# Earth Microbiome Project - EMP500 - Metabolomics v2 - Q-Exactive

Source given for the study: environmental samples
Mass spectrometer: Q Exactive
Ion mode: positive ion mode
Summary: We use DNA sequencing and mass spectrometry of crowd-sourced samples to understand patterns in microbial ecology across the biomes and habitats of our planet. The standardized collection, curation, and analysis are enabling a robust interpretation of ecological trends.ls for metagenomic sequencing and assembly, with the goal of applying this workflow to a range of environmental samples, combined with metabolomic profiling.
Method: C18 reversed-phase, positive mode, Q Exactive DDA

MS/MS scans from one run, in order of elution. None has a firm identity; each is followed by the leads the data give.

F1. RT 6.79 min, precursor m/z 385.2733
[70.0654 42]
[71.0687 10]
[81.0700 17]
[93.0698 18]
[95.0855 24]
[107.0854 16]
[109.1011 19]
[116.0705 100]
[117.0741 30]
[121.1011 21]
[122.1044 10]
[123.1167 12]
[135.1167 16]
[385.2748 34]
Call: Low-mass fragments fit 116.0705 C5H10NO2+, 109.1011 C8H13+, 107.0854 C8H11+, 95.0855 C7H11+, 93.0698 C7H9+, 81.0700 C6H9+, 70.0654 C4H8N+. No confident formula. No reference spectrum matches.

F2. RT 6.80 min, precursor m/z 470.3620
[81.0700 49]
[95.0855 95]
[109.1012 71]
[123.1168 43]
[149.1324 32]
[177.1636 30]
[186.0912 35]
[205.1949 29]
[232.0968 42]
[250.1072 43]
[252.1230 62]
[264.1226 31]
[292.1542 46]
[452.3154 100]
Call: Low-mass fragments fit 149.1324 C11H17+, 109.1012 C8H13+, 95.0855 C7H11+, 81.0700 C6H9+. No confident formula. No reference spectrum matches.

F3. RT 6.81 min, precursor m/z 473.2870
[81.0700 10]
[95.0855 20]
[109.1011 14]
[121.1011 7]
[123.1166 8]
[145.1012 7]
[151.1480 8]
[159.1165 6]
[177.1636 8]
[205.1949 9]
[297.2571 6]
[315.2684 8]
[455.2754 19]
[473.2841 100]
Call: Neutral losses: H2O to 455.2754. Tentative formulas, best first: C26H42NaO6+ (100% of fragment height); C23H41N2O8+ (96% of fragment height). The first would be C26H42O6 as [M+Na]+. Under C26H42NaO6+: assigned ions: 455.2754 C26H40NaO5+, 315.2684 C22H35O+, 297.2571 C22H33+, 205.1949 C15H25+, 177.1636 C13H21+, 159.1165 C12H15+, 151.1480 C11H19+, 145.1012 C11H13+, 109.1011 C8H13+, 95.0855 C7H11+, 81.0700 C6H9+. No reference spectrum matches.

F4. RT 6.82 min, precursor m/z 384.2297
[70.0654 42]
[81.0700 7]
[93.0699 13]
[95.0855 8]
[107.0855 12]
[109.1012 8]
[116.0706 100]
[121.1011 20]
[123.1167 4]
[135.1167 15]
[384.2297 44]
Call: Low-mass fragments fit 116.0706 C5H10NO2+, 109.1012 C8H13+, 107.0855 C8H11+, 95.0855 C7H11+, 93.0699 C7H9+, 81.0700 C6H9+, 70.0654 C4H8N+. Tentative formulas, best first: C20H35NO4P+ (97% of fragment height). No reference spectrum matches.

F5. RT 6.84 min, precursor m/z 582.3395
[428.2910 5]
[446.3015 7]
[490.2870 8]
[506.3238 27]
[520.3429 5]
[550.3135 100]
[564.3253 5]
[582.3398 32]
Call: Neutral losses: CH4O to 550.3135. Tentative formulas, best first: C29H48N3O9+ (79% of fragment height). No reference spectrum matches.

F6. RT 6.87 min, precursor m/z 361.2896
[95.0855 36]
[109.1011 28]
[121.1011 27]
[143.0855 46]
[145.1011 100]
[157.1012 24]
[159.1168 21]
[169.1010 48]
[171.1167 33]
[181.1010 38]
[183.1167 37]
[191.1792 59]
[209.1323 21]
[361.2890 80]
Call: Tentative composition C27H37+. Possibly formed in the source.
Fragment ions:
361.2890 C27H37+ (precursor)
209.1323 C16H17+
191.1792 C14H23+
183.1167 C14H15+
181.1010 C14H13+
171.1167 C13H15+
169.1010 C13H13+
159.1168 C12H15+
157.1012 C12H13+
145.1011 C11H13+
143.0855 C11H11+
109.1011 C8H13+
95.0855 C7H11+

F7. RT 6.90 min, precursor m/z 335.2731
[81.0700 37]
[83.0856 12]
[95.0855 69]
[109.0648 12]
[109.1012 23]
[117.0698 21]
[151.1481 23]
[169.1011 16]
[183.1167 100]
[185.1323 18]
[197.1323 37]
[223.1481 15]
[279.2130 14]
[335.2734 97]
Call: Tentative composition C25H35+.
Fragment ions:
335.2734 C25H35+ (precursor)
223.1481 C17H19+
197.1323 C15H17+
185.1323 C14H17+
183.1167 C14H15+
169.1011 C13H13+
151.1481 C11H19+
117.0698 C9H9+
109.1012 C8H13+
95.0855 C7H11+
83.0856 C6H11+
81.0700 C6H9+

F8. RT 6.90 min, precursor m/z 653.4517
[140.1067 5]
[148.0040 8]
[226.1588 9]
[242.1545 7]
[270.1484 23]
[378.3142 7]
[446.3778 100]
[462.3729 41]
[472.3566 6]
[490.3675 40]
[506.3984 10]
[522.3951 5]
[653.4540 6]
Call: Tentative formulas, best first: C39H61N2O6+ (95% of fragment height). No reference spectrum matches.

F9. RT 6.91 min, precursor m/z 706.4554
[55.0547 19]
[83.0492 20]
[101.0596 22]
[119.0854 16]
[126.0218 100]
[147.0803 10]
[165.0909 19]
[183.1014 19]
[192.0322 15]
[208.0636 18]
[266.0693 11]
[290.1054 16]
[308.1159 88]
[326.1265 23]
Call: Tentative formulas, best first: C36H68NO10S+ (100% of fragment height). Under C36H68NO10S+: fragments: 326.1265 C12H24NO7S+, 308.1159 C12H22NO6S+, 290.1054 C12H20NO5S+, 266.0693 C9H16NO6S+, 208.0636 C7H14NO4S+, 192.0322 C6H10NO4S+, 183.1014 C10H15O3+, 165.0909 C10H13O2+, 147.0803 C10H11O+, 119.0854 C9H11+, 101.0596 C5H9O2+, 83.0492 C5H7O+, 55.0547 C4H7+. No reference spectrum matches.

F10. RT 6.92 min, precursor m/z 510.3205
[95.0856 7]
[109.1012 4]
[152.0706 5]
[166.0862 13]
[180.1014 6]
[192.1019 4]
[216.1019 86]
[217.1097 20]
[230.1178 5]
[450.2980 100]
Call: Ion C24H49NO8P+, likely [M+H]+ of C24H48NO8P; structure open. This scan alone may not settle the call.
Fragment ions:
450.2980 C22H45NO6P+ (C2H4O2 lost)
230.1178 C14H16NO2+
217.1097 C13H15NO2+•
216.1019 C13H14NO2+
192.1019 C11H14NO2+
180.1014 C10H14NO2+
166.0862 C9H12NO2+
152.0706 C8H10NO2+
109.1012 C8H13+
95.0856 C7H11+
Possible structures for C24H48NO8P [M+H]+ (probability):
38% CCCCCCCCC=CCCCCCCCCNC(COP(=O)(O)OCC(O)CO)C(=O)O
62% something else

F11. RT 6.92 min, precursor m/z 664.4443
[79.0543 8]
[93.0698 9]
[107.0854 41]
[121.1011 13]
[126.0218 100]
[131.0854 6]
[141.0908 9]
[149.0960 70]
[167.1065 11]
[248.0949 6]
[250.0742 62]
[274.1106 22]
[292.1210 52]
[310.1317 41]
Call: Low-mass fragments fit 149.0960 C10H13O+, 141.0908 C8H13O2+, 131.0854 C10H11+, 107.0854 C8H11+, 93.0698 C7H9+, 79.0543 C6H7+. No confident formula. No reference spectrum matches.

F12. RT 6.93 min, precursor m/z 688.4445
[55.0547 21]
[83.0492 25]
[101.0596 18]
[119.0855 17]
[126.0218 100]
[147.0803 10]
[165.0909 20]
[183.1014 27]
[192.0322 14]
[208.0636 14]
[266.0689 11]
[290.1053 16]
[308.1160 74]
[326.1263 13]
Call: Tentative formulas, best first: C36H66NO9S+ (100% of fragment height). Under C36H66NO9S+: peaks explained: 326.1263 C12H24NO7S+, 308.1160 C12H22NO6S+, 290.1053 C12H20NO5S+, 266.0689 C9H16NO6S+, 208.0636 C7H14NO4S+, 192.0322 C6H10NO4S+, 183.1014 C10H15O3+, 165.0909 C10H13O2+, 147.0803 C10H11O+, 119.0855 C9H11+, 101.0596 C5H9O2+, 83.0492 C5H7O+, 55.0547 C4H7+. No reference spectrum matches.

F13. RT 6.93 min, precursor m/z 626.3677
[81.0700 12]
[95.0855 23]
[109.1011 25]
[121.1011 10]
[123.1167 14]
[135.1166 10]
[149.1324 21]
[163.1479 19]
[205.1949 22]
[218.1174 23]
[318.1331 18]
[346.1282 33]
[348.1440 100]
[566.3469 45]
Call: Neutral losses: C2H4O2 to 566.3469. Tentative formulas, best first: C36H52NO8+ (97% of fragment height). Under C36H52NO8+: peaks explained: 566.3469 C34H48NO6+, 348.1440 C18H22NO6+, 346.1282 C18H20NO6+, 318.1331 C17H20NO5+, 218.1174 C13H16NO2+, 205.1949 C15H25+, 163.1479 C12H19+, 149.1324 C11H17+, 109.1011 C8H13+, 95.0855 C7H11+, 81.0700 C6H9+. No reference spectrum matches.

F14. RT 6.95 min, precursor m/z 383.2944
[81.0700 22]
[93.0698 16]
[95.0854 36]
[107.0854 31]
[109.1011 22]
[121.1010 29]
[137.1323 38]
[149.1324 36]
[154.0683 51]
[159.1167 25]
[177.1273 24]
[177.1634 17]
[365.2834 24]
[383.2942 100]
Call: Ion formula C26H39O2+; adduct and structure open.
Fragment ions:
383.2942 C26H39O2+ (precursor)
365.2834 C26H37O+ (H2O lost)
177.1634 C13H21+
177.1273 C12H17O+
159.1167 C12H15+
149.1324 C11H17+
137.1323 C10H17+
109.1011 C8H13+
107.0854 C8H11+
95.0854 C7H11+
93.0698 C7H9+
81.0700 C6H9+

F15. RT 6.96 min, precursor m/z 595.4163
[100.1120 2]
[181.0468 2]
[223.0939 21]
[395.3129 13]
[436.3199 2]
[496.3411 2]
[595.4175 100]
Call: Ion C32H60NaO8+, likely [M+Na]+ of C32H60O8; structure open.
Fragment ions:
595.4175 C32H60NaO8+ (precursor)
395.3129 C22H44NaO4+
223.0939 C10H16NaO4+
181.0468 C7H10NaO4+

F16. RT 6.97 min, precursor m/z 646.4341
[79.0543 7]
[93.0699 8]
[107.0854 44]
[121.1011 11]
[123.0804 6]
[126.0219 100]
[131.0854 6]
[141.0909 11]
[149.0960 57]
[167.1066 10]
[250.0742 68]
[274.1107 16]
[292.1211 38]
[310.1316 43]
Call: Low-mass fragments fit 149.0960 C10H13O+, 141.0909 C8H13O2+, 131.0854 C10H11+, 123.0804 C8H11O+, 107.0854 C8H11+, 93.0699 C7H9+, 79.0543 C6H7+. Tentative formulas, best first: C34H64NO8S+ (100% of fragment height). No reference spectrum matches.

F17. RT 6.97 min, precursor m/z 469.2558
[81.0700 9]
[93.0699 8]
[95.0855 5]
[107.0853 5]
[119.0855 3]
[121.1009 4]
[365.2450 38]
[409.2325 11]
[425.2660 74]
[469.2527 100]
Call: Neutral losses: CO2 to 425.2660. Low-mass fragments fit 107.0853 C8H11+, 95.0855 C7H11+, 93.0699 C7H9+, 81.0700 C6H9+. Tentative formulas, best first: C26H38NaO6+ (82% of fragment height). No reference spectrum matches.

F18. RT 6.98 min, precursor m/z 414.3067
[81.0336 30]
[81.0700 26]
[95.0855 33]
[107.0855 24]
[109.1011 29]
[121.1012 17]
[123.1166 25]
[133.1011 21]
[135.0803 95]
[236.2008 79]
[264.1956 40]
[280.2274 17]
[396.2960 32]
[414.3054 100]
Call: Neutral losses: H2O to 396.2960. Low-mass fragments fit 135.0803 C9H11O+, 109.1011 C8H13+, 107.0855 C8H11+, 95.0855 C7H11+, 81.0700 C6H9+, 81.0336 C5H5O+. No confident formula. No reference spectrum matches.

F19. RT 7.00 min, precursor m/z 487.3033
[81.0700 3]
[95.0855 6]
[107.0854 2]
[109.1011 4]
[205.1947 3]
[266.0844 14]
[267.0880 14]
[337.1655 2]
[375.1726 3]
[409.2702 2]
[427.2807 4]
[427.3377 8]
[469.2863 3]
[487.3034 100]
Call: Tentative composition C27H44NaO6+.
Fragment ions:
487.3034 C27H44NaO6+ (precursor)
427.2807 C25H40NaO4+ (C2H4O2 lost)
409.2702 C25H38NaO3+ (C2H6O3 lost)
337.1655 C18H25O6+
205.1947 C15H25+
109.1011 C8H13+
107.0854 C8H11+
95.0855 C7H11+
81.0700 C6H9+
Possible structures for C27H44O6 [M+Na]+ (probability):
26% Ecdysone, CC(C(O)CCC(C)(C)O)C1CCC2(O)C3=CC(=O)C4CC(O)C(O)CC4(C)C3CCC12C
3% Ponasterone A, CC(C)CCC(O)C(C)(O)C1CCC2(O)C3=CC(=O)C4CC(O)C(O)CC4(C)C3CCC12C
71% something else

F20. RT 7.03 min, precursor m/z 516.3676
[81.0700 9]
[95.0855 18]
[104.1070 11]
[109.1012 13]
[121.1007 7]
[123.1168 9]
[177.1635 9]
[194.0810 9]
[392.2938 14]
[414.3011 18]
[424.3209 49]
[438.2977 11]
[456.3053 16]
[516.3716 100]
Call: Low-mass fragments fit 109.1012 C8H13+, 104.1070 C5H14NO+, 95.0855 C7H11+, 81.0700 C6H9+. No confident formula. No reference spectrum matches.

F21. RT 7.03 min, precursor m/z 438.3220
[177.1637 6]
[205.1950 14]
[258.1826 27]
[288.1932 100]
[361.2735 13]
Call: Tentative composition C25H44NO5+. The call may need more than this one scan.
Fragment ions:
361.2735 C23H37O3+ (C2H7NO2 lost)
205.1950 C15H25+
177.1637 C13H21+

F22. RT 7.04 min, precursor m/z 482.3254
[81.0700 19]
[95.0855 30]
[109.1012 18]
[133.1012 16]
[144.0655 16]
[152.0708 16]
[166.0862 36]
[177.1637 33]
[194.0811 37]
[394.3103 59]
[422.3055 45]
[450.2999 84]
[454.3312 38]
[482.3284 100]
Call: Tentative composition C30H44NO4+. This scan alone may not settle the call.
Fragment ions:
482.3284 C30H44NO4+ (precursor)
454.3312 C29H44NO3+ (CO lost)
450.2999 C29H40NO3+ (CH4O lost)
422.3055 C28H40NO2+ (C2H4O2 lost)
394.3103 C27H40NO+ (C3H4O3 lost)
194.0811 C10H12NO3+
177.1637 C13H21+
166.0862 C9H12NO2+
152.0708 C8H10NO2+
144.0655 C6H10NO3+
109.1012 C8H13+
95.0855 C7H11+
81.0700 C6H9+

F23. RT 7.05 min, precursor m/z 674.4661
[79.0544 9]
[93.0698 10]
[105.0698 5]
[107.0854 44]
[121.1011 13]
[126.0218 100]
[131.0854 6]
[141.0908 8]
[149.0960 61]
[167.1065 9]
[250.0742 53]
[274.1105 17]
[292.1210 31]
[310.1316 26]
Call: Low-mass fragments fit 149.0960 C10H13O+, 141.0908 C8H13O2+, 131.0854 C10H11+, 107.0854 C8H11+, 105.0698 C8H9+, 93.0698 C7H9+, 79.0544 C6H7+. No confident formula. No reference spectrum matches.

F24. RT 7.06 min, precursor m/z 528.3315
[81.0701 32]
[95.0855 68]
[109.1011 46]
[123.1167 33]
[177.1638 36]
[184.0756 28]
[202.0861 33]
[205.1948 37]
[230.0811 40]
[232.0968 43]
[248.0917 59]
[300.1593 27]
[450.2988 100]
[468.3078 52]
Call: Ion C31H46NO6+, likely [M+H]+ of C31H45NO6; structure open.
Fragment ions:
450.2988 C29H40NO3+ (C2H6O3 lost)
300.1593 C18H22NO3+
248.0917 C13H14NO4+
232.0968 C13H14NO3+
230.0811 C13H12NO3+
205.1948 C15H25+
202.0861 C12H12NO2+
184.0756 C12H10NO+
177.1638 C13H21+
109.1011 C8H13+
95.0855 C7H11+
81.0701 C6H9+

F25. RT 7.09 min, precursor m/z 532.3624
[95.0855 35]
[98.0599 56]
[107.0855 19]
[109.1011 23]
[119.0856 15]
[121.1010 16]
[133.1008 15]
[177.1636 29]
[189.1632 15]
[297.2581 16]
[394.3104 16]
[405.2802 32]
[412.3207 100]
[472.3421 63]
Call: Tentative composition C31H50NO6+.
Fragment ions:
472.3421 C29H46NO4+ (C2H4O2 lost)
412.3207 C27H42NO2+
405.2802 C28H37O2+
394.3104 C27H40NO+
297.2581 C22H33+
189.1632 C14H21+
177.1636 C13H21+
119.0856 C9H11+
109.1011 C8H13+
107.0855 C8H11+
98.0599 C5H8NO+
95.0855 C7H11+

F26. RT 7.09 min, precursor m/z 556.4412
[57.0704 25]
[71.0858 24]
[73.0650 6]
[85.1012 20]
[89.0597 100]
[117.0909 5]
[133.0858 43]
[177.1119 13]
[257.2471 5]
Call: Likely Octaethylene glycol monododecyl ether, CCCCCCCCCCCCOCCOCCOCCOCCOCCOCCOCCOCCO or a close isomer (C28H58O9, [M+NH4]+). Likely class: Organooxygen compounds.
Fragment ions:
257.2471 C16H33O2+
177.1119 C8H17O4+
117.0909 C6H13O2+
89.0597 C4H9O2+
85.1012 C6H13+
73.0650 C4H9O+
71.0858 C5H11+
57.0704 C4H9+
Possible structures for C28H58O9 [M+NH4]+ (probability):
74% Octaethylene glycol monododecyl ether, CCCCCCCCCCCCOCCOCCOCCOCCOCCOCCOCCOCCO
26% something else

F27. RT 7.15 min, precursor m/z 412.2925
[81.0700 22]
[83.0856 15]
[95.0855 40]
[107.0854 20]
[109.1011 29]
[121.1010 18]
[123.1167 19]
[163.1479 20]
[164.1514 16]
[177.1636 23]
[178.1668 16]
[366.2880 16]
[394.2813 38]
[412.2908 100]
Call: Ion formula C27H39O3+; adduct and structure open. The selected precursor is its M+1 isotope peak.

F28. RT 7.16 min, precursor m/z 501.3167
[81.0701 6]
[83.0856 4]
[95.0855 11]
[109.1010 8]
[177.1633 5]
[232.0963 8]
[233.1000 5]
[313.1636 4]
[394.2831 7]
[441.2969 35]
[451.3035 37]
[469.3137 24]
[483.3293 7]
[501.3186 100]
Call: Neutral losses: C2H4O2 to 441.2969. Low-mass fragments fit 109.1010 C8H13+, 95.0855 C7H11+, 83.0856 C6H11+, 81.0701 C6H9+. No confident formula. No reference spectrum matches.

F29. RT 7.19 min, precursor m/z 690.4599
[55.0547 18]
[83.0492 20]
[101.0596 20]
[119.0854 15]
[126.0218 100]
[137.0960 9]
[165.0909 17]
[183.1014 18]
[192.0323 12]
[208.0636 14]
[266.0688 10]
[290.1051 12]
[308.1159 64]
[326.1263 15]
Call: Tentative formulas, best first: C36H68NO9S+ (100% of fragment height). Under C36H68NO9S+: peaks explained: 326.1263 C12H24NO7S+, 308.1159 C12H22NO6S+, 290.1051 C12H20NO5S+, 266.0688 C9H16NO6S+, 208.0636 C7H14NO4S+, 192.0323 C6H10NO4S+, 183.1014 C10H15O3+, 165.0909 C10H13O2+, 137.0960 C9H13O+, 119.0854 C9H11+, 101.0596 C5H9O2+, 83.0492 C5H7O+, 55.0547 C4H7+. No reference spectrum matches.
